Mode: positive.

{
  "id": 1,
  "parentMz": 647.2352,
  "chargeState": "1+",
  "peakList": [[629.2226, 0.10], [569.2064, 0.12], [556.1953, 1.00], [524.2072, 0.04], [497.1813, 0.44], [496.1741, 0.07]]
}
Ranked ion formulas (unconfirmed): C36H36N2NaO8+ (score 0.64, explains 88%). Top candidate: [M+Na]+ of C36H36N2O8. If C36H36N2NaO8+: peaks explained: 569.2064 C34H30N2NaO5+, 556.1953 C30H31NNaO8+, 496.1741 C28H27NNaO6+. Retention 8.0 min.

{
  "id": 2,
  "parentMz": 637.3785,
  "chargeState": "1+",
  "peakList": [[313.2730, 0.72], [127.0392, 0.37, "C6H7O3+"], [97.0287, 0.70, "C5H5O2+"], [95.0859, 0.31, "C7H11+"], [91.0394, 0.71, "C3H7O3+"], [85.0288, 1.00, "C4H5O2+"], [73.0289, 0.27, "C3H5O2+"], [71.0861, 0.35, "C5H11+"], [61.0290, 0.70, "C2H5O2+"], [57.0705, 0.36, "C4H9+"]]
}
Ion formula probably C31H57O13+. Retention 11.2 min.

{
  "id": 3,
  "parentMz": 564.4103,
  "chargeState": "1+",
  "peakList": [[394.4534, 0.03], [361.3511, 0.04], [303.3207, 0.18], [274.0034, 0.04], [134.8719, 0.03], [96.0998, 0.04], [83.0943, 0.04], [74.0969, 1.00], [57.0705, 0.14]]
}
Ranked ion formulas (unconfirmed): C29H58NO9+ (score 0.23, explains 40%). Small ions: 74.0969 C4H12N+. Retention 11.5 min.

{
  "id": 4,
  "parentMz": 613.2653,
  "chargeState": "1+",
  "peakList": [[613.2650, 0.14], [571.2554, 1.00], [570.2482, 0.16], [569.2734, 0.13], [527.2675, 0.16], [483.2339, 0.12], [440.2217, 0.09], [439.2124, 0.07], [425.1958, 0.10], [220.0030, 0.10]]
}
Losses from the precursor: C2H2O to 571.2554, C3H2O3 to 527.2675. Retention 12.4 min.

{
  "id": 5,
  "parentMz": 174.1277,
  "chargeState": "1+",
  "peakList": [[174.1277, 1.00, "C12H16N+ precursor"], [159.1047, 0.10, "C11H13N+•"], [158.0961, 0.04, "C11H12N+ loss of CH4"], [151.9378, 0.04], [145.0887, 0.09, "C10H11N+•"], [144.0806, 0.04, "C10H10N+ loss of C2H6"], [132.0804, 0.33, "C9H10N+ loss of C3H6"], [118.9677, 0.04], [118.0652, 0.09, "C8H8N+ loss of C4H8"], [57.0342, 0.06]]
}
[M+H]+ of C12H15N; probably 2,2,4-Trimethyl-1,2-dihydroquinoline, CC1=CC(C)(C)Nc2ccccc21 or a near isomer. Retention 7.6 min.
Ranked candidates for C12H15N [M+H]+: 2,2,4-Trimethyl-1,2-dihydroquinoline, CC1=CC(C)(C)Nc2ccccc21 37% | something else 63%

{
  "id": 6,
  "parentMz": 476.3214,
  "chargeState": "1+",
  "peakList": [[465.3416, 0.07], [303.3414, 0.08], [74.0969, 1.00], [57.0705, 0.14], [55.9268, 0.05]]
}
Ranked ion formulas (unconfirmed): C24H46NO8+ (score 0.54, explains 64%). Small ions: 74.0969 C4H12N+, 57.0705 C4H9+. Retention 12.2 min.

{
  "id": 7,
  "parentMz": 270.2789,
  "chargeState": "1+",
  "peakList": [[270.2788, 1.00, "C17H36NO+ precursor"], [158.1538, 0.06, "C9H20NO+"], [102.0917, 0.09, "C5H12NO+"], [91.0409, 0.02], [88.0760, 0.12, "C4H10NO+"], [83.0858, 0.02, "C6H11+"], [74.0606, 0.03, "C3H8NO+"], [71.0861, 0.11, "C5H11+"], [69.0703, 0.01, "C5H9+"], [57.0706, 0.13, "C4H9+"]]
}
[M+H]+ of C17H35NO; a weak lead is Heptadecanamide, CCCCCCCCCCCCCCCCC(N)=O or something close to it. Class: Fatty Acyls. Retention 12.6 min.
Ranked candidates for C17H35NO [M+H]+: Heptadecanamide, CCCCCCCCCCCCCCCCC(N)=O 57% | something else 43%

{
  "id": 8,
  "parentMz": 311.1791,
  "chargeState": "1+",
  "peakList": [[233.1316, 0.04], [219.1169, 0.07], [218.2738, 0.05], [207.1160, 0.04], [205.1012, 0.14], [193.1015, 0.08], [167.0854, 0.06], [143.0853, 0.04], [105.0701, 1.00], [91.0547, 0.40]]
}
Ranked ion formulas (unconfirmed): C24H23+ (score 0.86, explains 75%). If C24H23+: assigned ions: 219.1169 C17H15+, 205.1012 C16H13+, 193.1015 C15H13+, 167.0854 C13H11+, 105.0701 C8H9+, 91.0547 C7H7+. Retention 12.0 min.

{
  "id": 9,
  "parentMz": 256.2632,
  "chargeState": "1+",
  "peakList": [[256.2633, 1.00, "C16H34NO+ precursor"], [116.1072, 0.05, "C6H14NO+"], [102.0918, 0.08, "C5H12NO+"], [88.0761, 0.18, "C4H10NO+"], [80.9483, 0.03], [74.0969, 0.03, "C4H12N+"], [74.0602, 0.03, "C3H8NO+"], [71.0861, 0.03, "C5H11+"], [69.0704, 0.03, "C5H9+"], [57.0705, 0.10, "C4H9+"]]
}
[M+H]+ of C16H33NO; probably Palmitamide, CCCCCCCCCCCCCCCC(N)=O or a near isomer. Class: Fatty Acyls. Retention 12.8 min.
Ranked candidates for C16H33NO [M+H]+: Palmitamide, CCCCCCCCCCCCCCCC(N)=O 86% | something else 14%

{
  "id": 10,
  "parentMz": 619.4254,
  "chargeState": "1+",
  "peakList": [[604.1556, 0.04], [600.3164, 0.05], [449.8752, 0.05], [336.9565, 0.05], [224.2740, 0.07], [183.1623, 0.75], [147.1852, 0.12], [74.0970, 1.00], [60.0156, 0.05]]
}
Ranked ion formulas (unconfirmed): C42H55N2O2+ (score 0.35, explains 52%). Small ions: 74.0970 C4H12N+. Retention 9.4 min.

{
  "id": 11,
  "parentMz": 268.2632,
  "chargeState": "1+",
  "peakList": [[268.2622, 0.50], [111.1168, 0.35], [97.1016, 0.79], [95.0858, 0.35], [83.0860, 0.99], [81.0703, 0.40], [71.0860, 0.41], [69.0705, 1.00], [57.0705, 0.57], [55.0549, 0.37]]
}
Ranked ion formulas (unconfirmed): C17H34NO+ (score 0.80, explains 76%). If C17H34NO+: fragment formulas: 111.1168 C8H15+, 97.1016 C7H13+, 95.0858 C7H11+, 83.0860 C6H11+, 81.0703 C6H9+, 71.0860 C5H11+, 69.0705 C5H9+, 57.0705 C4H9+, 55.0549 C4H7+. Retention 12.3 min.

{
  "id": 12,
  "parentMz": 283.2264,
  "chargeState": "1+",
  "peakList": [[283.2264, 0.46, "C17H31O3+ precursor"], [268.9774, 0.57], [97.1015, 0.38, "C7H13+"], [95.0858, 0.44, "C7H11+"], [83.0860, 0.60, "C6H11+"], [81.0703, 0.39, "C6H9+"], [69.0704, 1.00, "C5H9+"], [67.0548, 0.36, "C5H7+"], [57.0341, 0.36, "C3H5O+"], [55.0549, 0.46, "C4H7+"]]
}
Likely formula C17H32O4 ([M+H-H2O]+, ion C17H31O3+). Retention 13.3 min.

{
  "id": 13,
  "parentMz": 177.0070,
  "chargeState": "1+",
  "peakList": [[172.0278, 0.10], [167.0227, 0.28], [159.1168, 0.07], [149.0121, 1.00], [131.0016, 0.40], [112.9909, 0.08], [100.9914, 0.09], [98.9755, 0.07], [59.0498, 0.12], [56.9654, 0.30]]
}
Reads as calcium adduct ion (CaC4H9O5+). Retention 9.1 min.

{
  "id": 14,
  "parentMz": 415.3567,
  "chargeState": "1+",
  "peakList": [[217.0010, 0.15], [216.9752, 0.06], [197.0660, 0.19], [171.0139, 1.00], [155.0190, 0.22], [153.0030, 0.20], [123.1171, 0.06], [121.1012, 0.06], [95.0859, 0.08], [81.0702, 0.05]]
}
Ion formula probably C28H47O2+. This spectrum alone may not be enough to confirm it. Much of the strong signal is not assigned to this ion. Retention 13.0 min.

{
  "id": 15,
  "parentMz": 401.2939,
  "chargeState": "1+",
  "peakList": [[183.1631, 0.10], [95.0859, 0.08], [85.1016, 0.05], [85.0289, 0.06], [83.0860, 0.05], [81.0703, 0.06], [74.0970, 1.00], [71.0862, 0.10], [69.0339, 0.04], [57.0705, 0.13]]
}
Ranked ion formulas (unconfirmed): C28H37N2+ (score 0.10, explains 49%). Small ions: 95.0859 C7H11+, 85.0289 C4H5O2+, 81.0703 C6H9+, 74.0970 C4H12N+. Retention 11.7 min.

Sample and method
Source: Synechococcus elongatus
Instrument: Q Exactive HF
Preparation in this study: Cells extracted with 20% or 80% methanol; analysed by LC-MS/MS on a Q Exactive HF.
Genotype: cutA knockout
Extract: 80% methanol
Strain: PCC 7942
Dataset: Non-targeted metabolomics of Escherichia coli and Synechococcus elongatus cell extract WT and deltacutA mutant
Keywords: CutA, PII-like
